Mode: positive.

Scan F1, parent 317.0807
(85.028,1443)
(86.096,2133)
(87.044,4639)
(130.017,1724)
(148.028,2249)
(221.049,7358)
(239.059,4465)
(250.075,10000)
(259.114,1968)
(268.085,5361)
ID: Fragments with one fitting formula: 87.044 C4H7O2+, 86.096 C5H12N+, 85.028 C4H5O2+. No confident formula. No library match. Elutes at 1.8 min.

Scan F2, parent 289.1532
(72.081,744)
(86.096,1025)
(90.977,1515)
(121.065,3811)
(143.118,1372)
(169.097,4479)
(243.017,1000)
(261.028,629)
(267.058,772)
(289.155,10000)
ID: Fragments with one fitting formula: 121.065 C8H9O+, 86.096 C5H12N+, 72.081 C4H10N+. No confident formula. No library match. Elutes at 1.8 min.

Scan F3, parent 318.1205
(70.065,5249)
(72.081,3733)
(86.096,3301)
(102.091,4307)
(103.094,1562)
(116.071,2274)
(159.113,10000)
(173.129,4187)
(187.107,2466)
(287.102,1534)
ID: Fragments with one fitting formula: 173.129 C8H17N2O2+, 159.113 C7H15N2O2+, 116.071 C5H10NO2+, 102.091 C5H12NO+, 86.096 C5H12N+, 72.081 C4H10N+, 70.065 C4H8N+. No confident formula. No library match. Elutes at 1.9 min.

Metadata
Sample origin: Homo sapiens
Mass spectrometer: Q Exactive
Study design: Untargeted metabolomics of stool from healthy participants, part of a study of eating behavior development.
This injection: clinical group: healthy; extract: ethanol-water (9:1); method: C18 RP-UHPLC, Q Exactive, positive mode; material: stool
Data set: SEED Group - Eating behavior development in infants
